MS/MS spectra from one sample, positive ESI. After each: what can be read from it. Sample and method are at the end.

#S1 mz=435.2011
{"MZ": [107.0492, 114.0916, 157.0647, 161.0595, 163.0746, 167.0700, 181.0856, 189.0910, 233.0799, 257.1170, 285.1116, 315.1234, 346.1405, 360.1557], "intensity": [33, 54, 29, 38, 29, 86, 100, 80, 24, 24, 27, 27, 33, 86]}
Small ions: 114.0916 C6H12NO+, 107.0492 C7H7O+. Retention time: 2.5 min.

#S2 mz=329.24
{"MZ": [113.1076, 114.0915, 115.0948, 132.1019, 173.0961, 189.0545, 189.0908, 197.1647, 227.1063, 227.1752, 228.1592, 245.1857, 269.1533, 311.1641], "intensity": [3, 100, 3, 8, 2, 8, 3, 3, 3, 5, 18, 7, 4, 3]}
Small ions: 132.1019 C6H14NO2+, 114.0915 C6H12NO+. Retention time: 2.5 min.

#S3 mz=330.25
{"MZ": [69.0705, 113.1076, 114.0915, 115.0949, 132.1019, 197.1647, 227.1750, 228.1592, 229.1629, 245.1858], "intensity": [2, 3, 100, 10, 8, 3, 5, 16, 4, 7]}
Small ions: 114.0915 C6H12NO+. Retention time: 2.6 min.

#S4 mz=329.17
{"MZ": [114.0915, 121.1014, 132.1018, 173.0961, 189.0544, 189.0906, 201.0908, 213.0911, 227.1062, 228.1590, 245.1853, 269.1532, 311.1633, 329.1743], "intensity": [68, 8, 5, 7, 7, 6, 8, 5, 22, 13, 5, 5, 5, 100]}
Small ions: 114.0915 C6H12NO+. Retention time: 2.6 min.

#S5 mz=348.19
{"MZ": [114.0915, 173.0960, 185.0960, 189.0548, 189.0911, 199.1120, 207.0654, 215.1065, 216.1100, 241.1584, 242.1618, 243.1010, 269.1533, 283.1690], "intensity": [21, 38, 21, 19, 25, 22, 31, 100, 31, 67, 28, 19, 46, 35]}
Likely calcium adduct ion: CaC12H33N2O5Na+. (p = 0.53). Retention time: 2.7 min.

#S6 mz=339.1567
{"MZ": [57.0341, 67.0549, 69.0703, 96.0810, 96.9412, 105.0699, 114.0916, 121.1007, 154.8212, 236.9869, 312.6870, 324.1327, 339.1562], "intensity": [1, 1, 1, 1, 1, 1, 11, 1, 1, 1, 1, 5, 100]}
Small ions: 114.0916 C6H12NO+, 105.0699 C8H9+, 96.0810 C6H10N+, 69.0703 C5H9+, 67.0549 C5H7+, 57.0341 C3H5O+. Retention time: 2.7 min.

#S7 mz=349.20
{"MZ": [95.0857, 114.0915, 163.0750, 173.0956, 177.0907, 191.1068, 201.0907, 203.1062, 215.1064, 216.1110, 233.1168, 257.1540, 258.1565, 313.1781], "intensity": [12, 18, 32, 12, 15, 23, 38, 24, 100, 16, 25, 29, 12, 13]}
Small ions: 114.0915 C6H12NO+, 95.0857 C7H11+. Retention time: 2.8 min.

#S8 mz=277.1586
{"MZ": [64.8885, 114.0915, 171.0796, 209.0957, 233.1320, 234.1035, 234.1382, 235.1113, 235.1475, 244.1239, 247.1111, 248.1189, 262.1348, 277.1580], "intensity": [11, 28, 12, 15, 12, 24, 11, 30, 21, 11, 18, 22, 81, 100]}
Small ions: 114.0915 C6H12NO+. Retention time: 2.8 min.

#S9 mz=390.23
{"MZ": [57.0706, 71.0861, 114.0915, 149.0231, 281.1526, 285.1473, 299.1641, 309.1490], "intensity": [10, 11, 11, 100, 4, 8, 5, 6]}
Small ions: 114.0915 C6H12NO+, 71.0861 C5H11+, 57.0706 C4H9+. Retention time: 2.8 min.

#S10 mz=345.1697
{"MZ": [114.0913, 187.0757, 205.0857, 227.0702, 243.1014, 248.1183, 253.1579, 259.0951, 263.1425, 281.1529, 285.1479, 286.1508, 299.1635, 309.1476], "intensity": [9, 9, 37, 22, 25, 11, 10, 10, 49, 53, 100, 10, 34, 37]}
Small ions: 114.0913 C6H12NO+. Retention time: 2.8 min.

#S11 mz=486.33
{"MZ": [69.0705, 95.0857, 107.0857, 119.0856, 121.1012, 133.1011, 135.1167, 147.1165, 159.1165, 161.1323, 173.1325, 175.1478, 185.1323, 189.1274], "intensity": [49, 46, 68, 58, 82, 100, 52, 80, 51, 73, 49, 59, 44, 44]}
The ion is C30H45O5+. The selected precursor is its M+1 isotope peak. (p = 0.97). Retention time: 2.8 min.

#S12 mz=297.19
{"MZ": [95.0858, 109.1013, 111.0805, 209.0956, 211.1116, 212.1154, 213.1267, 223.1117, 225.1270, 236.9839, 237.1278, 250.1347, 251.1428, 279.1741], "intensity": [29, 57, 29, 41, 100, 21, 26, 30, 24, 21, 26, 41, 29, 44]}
Small ions: 111.0805 C7H11O+, 109.1013 C8H13+, 95.0858 C7H11+. Retention time: 2.8 min.

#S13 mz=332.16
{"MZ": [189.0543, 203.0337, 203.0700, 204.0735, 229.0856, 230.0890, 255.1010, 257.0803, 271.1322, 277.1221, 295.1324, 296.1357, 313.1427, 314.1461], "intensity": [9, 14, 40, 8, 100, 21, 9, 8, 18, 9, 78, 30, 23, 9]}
Not annotated. Retention time: 2.8 min.

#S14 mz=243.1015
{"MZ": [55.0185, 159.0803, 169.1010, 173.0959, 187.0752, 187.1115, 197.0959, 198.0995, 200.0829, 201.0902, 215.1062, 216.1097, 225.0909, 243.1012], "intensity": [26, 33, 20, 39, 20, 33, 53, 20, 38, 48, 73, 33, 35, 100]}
Small ions: 169.1010 C13H13+, 55.0185 C3H3O+. Retention time: 2.8 min.

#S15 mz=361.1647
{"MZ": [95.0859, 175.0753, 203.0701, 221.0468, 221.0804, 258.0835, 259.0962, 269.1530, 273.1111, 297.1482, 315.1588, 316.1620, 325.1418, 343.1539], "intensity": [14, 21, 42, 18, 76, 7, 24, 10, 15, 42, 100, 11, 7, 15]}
Small ions: 95.0859 C7H11+. Retention time: 2.9 min.

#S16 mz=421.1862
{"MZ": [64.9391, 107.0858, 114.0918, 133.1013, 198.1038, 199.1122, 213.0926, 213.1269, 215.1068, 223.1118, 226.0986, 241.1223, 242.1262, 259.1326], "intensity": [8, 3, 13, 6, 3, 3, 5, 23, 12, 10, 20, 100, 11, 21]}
Small ions: 114.0918 C6H12NO+. Retention time: 2.9 min.

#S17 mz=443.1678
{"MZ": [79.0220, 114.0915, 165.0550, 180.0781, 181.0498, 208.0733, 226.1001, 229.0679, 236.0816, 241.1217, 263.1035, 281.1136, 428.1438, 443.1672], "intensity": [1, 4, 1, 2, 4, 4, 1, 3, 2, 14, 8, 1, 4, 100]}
Small ions: 114.0915 C6H12NO+. Retention time: 2.9 min.

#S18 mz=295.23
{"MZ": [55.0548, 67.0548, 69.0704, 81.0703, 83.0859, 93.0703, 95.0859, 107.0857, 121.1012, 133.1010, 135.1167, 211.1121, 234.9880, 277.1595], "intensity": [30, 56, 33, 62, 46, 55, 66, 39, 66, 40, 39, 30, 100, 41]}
Small ions: 95.0859 C7H11+, 93.0703 C7H9+, 83.0859 C6H11+, 81.0703 C6H9+, 69.0704 C5H9+, 67.0548 C5H7+, 55.0548 C4H7+. Retention time: 2.9 min.

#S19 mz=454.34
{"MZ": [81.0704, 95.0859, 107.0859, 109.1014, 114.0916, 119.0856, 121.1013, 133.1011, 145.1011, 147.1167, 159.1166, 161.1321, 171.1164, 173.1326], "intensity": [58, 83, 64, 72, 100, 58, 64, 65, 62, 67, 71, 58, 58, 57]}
Ion C30H45O3+, likely [M+H-H2O]+ of C30H46O4; structure open. The selected precursor is its M+1 isotope peak. (p = 0.71). Retention time: 3.0 min.

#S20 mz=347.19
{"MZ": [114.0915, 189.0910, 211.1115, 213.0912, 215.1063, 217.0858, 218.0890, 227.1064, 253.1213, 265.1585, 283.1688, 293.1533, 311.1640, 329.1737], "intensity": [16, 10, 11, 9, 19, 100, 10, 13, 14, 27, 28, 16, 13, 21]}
Small ions: 114.0915 C6H12NO+. Retention time: 3.0 min.

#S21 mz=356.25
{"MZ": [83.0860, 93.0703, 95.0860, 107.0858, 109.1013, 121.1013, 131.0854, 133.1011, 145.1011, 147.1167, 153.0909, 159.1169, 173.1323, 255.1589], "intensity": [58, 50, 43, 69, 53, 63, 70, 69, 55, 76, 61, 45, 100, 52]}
Small ions: 147.1167 C11H15+, 145.1011 C11H13+, 131.0854 C10H11+, 109.1013 C8H13+, 107.0858 C8H11+, 95.0860 C7H11+, 93.0703 C7H9+, 83.0860 C6H11+. Retention time: 3.0 min.

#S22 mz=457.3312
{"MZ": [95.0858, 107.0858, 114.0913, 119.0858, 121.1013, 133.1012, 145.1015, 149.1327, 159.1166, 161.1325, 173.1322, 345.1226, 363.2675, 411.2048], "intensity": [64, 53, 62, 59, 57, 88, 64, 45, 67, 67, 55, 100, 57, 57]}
Small ions: 173.1322 C13H17+, 161.1325 C12H17+, 159.1166 C12H15+, 149.1327 C11H17+, 145.1015 C11H13+, 119.0858 C9H11+, 114.0913 C6H12NO+, 107.0858 C8H11+, 95.0858 C7H11+. Retention time: 3.0 min.

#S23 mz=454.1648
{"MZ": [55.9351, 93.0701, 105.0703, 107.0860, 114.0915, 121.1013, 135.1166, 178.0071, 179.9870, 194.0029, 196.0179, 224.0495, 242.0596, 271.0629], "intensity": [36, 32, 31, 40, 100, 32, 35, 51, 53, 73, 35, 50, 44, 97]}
Small ions: 114.0915 C6H12NO+, 107.0860 C8H11+, 105.0703 C8H9+, 93.0701 C7H9+. Retention time: 3.0 min.

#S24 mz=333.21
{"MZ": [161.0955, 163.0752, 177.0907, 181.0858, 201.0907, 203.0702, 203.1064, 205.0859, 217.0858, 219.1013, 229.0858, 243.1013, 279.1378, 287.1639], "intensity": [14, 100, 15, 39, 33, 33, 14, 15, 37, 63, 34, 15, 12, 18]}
No annotation. Retention time: 3.0 min.

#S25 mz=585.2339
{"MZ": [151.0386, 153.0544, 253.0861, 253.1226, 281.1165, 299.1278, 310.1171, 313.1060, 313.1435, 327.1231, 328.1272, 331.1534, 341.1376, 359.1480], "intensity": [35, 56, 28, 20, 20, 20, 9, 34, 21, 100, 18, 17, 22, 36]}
Unassigned. Retention time: 3.0 min.

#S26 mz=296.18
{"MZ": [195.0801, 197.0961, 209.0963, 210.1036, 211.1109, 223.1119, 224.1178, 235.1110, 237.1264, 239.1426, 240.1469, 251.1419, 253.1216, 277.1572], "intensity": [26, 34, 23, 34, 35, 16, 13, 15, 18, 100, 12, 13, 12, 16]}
No annotation. Retention time: 3.1 min.

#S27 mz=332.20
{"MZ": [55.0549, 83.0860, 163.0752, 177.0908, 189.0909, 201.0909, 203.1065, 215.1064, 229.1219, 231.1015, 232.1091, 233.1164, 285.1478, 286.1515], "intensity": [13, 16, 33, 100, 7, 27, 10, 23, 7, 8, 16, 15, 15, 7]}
Small ions: 83.0860 C6H11+, 55.0549 C4H7+. Retention time: 3.1 min.

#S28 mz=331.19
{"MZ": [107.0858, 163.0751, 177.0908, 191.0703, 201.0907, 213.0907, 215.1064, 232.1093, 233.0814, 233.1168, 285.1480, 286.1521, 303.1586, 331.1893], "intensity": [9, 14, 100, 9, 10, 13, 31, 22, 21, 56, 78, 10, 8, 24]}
Small ions: 107.0858 C8H11+. Retention time: 3.1 min.

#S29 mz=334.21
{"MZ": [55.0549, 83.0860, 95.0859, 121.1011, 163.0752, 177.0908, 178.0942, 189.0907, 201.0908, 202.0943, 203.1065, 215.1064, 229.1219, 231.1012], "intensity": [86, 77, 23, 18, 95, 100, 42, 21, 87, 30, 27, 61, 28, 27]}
Ion C20H29O4+, likely [M+H]+ of C20H28O4; structure open. The selected precursor is its M+1 isotope peak. (p = 0.76). Retention time: 3.1 min.

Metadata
Organism: Euphorbiaceae
Acquired on: Q-Exactive Plus
Preparation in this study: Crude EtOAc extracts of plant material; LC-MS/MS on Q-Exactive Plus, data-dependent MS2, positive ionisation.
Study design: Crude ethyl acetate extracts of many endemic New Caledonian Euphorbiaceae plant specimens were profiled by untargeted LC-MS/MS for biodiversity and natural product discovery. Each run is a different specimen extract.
Material: plant crude extract
Method: Q-Exactive Plus, ddMS2, positive mode
Extract: ethyl acetate
Setting: New Caledonia
Dataset: New Caledonian Euphorbiaceae part2
